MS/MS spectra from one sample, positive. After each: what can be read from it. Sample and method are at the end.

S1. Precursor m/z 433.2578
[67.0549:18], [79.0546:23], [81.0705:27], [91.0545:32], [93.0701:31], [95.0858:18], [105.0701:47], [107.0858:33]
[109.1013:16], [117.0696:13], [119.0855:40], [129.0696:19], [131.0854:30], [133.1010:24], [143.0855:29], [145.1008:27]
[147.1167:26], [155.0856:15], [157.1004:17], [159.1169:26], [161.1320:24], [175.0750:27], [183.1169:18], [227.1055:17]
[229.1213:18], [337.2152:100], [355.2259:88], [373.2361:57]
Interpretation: The ion is C25H37O6+. Collision energy 27.5.
Assigned peaks: m/z 67.0549 C5H7+ | m/z 79.0546 C6H7+ | m/z 81.0705 C6H9+ | m/z 91.0545 C7H7+ | m/z 93.0701 C7H9+ | m/z 95.0858 C7H11+ | m/z 105.0701 C8H9+ | m/z 107.0858 C8H11+ | m/z 109.1013 C8H13+ | m/z 117.0696 C9H9+ | m/z 119.0855 C9H11+ | m/z 129.0696 C10H9+ | m/z 131.0854 C10H11+ | m/z 133.1010 C10H13+ | m/z 143.0855 C11H11+ | m/z 145.1008 C11H13+ | m/z 147.1167 C11H15+ | m/z 155.0856 C12H11+ | m/z 157.1004 C12H13+ | m/z 159.1169 C12H15+ | m/z 161.1320 C12H17+ | m/z 175.0750 C11H11O2+ | m/z 183.1169 C14H15+ | m/z 355.2259 C23H31O3+ (C2H6O3 lost)

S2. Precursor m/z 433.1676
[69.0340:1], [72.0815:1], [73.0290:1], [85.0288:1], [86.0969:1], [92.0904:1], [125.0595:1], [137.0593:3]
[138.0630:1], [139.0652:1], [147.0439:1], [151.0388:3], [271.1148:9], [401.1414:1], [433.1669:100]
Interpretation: Neutral losses: CH4O to 401.1414, C6H10O5 to 271.1148. Formula candidates: C17H30NaO11+ 0.59; C23H29O6S+ 0.27. The first would be C17H30O11 as [M+Na]+. If C17H30NaO11+: main product ions: 401.1414 C16H26NaO10+, 271.1148 C11H20NaO6+, 151.0388 C8H7O3+, 147.0439 C9H7O2+, 137.0593 C8H9O2+, 125.0595 C7H9O2+, 85.0288 C4H5O2+, 73.0290 C3H5O2+, 69.0340 C4H5O+. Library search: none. Collision energy 27.5.

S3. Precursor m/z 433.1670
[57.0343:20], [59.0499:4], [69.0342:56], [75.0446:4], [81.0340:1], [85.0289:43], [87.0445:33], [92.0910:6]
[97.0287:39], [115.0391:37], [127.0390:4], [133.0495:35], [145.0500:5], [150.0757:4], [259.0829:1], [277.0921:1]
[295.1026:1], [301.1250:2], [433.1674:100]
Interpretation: Small ions: 145.0500 C6H9O4+, 133.0495 C5H9O4+, 127.0390 C6H7O3+, 115.0391 C5H7O3+, 97.0287 C5H5O2+, 87.0445 C4H7O2+, 85.0289 C4H5O2+, 75.0446 C3H7O2+. Formula: undetermined. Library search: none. Collision energy 27.5.

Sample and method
Source given for the study: Crataegus pinnatifida
Acquired on: Q Exactive
Title: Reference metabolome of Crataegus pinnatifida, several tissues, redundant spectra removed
